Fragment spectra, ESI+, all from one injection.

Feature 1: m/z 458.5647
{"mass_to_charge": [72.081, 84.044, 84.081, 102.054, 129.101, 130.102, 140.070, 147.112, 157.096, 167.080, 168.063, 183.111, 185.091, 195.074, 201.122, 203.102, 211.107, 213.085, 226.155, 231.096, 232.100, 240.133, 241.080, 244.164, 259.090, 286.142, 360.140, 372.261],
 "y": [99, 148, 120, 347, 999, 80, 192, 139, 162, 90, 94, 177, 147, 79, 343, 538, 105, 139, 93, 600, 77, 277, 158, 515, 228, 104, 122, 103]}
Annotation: By mass alone: 147.112 C6H15N2O2+, 102.054 C4H8NO2+, 84.044 C4H6NO+. RT 170 s.

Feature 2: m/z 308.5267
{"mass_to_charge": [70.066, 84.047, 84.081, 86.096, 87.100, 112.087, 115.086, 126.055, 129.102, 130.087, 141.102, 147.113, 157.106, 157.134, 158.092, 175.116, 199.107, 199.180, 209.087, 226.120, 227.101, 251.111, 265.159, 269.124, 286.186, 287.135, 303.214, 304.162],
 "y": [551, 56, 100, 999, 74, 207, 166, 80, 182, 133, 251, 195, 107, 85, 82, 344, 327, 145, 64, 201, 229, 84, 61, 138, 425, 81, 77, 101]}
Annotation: By mass alone: 86.096 C5H12N+. Possible markers: 86.096 (leucine or isoleucine immonium). RT 171 s.

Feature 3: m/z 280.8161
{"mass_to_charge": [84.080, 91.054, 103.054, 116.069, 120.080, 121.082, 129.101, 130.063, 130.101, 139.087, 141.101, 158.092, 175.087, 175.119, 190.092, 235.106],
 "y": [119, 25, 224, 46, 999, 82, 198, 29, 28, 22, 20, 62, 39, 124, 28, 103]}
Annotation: Not annotated. RT 171 s.

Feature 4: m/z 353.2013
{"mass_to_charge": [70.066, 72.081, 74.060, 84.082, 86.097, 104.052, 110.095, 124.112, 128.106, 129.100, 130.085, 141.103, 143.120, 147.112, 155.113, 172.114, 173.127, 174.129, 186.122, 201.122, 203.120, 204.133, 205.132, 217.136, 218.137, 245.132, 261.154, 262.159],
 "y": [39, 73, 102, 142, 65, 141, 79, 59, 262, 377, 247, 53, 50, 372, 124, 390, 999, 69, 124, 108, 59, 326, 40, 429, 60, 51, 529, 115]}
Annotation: By mass alone: 147.112 C6H15N2O2+, 124.112 C8H14N+, 110.095 C7H12N+, 74.060 C3H8NO+, 72.081 C4H10N+. RT 174 s.

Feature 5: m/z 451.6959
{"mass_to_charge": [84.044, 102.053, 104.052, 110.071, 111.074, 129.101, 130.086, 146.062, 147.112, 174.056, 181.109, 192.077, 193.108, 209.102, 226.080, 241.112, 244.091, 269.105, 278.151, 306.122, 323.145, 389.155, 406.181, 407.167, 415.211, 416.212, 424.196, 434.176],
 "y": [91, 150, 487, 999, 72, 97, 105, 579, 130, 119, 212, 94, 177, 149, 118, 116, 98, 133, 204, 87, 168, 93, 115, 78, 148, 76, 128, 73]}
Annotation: By mass alone: 147.112 C6H15N2O2+, 130.086 C6H12NO2+, 110.071 C5H8N3+, 84.044 C4H6NO+. Possible markers: 110.071 (histidine immonium). RT 174 s.

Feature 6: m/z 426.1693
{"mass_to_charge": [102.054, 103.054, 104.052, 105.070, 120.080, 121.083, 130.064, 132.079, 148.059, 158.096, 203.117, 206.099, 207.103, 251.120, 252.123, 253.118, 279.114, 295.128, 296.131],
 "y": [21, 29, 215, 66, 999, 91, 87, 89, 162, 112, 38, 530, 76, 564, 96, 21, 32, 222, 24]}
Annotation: Likely Met-Phe-Glu, CSCCC(N)C(=O)NC(Cc1ccccc1)C(=O)NC(CCC(=O)O)C(=O)O or a close isomer (C19H27N3O6S, [M+H]+). RT 175 s.
Peaks: 104.052 C4H10NS+ | 105.070 C8H9+ | 130.064 C9H8N+ | 132.079 C9H10N+ | 148.059 C5H10NO4+ | 158.096 C11H12N+ | 206.099 C12H16NS+ | 251.120 C13H19N2OS+ | 295.128 C14H19N2O5+
Chance of each structure for C19H27N3O6S [M+H]+: 73% Met-Phe-Glu, CSCCC(N)C(=O)NC(Cc1ccccc1)C(=O)NC(CCC(=O)O)C(=O)O | 27% something else

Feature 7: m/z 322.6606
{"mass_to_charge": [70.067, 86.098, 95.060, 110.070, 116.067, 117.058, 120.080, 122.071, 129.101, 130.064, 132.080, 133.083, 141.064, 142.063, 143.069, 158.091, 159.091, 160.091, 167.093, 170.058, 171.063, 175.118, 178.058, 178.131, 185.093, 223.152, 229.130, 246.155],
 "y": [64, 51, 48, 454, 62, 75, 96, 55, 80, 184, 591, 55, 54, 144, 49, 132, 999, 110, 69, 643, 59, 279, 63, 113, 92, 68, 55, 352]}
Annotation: By mass alone: 110.070 C5H8N3+. Possible markers: 110.070 (histidine immonium). RT 177 s.

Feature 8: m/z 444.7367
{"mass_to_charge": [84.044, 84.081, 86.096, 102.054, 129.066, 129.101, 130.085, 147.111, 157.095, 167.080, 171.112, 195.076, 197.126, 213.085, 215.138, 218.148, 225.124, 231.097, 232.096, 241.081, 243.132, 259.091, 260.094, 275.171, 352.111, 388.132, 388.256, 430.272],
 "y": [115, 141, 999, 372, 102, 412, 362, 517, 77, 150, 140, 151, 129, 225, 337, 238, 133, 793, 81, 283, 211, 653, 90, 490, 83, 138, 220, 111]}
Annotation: By mass alone: 102.054 C4H8NO2+, 86.096 C5H12N+, 84.081 C5H10N+, 84.044 C4H6NO+. Possible markers: 86.096 (leucine or isoleucine immonium). RT 178 s.

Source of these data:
Source given for the study: food metagenome
Acquired on: maXis
Study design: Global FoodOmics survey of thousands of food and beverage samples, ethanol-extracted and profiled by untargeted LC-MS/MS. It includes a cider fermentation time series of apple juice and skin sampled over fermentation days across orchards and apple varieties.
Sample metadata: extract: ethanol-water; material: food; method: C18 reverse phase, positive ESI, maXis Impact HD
Dataset: GFOP - Food - Plate1-26;28
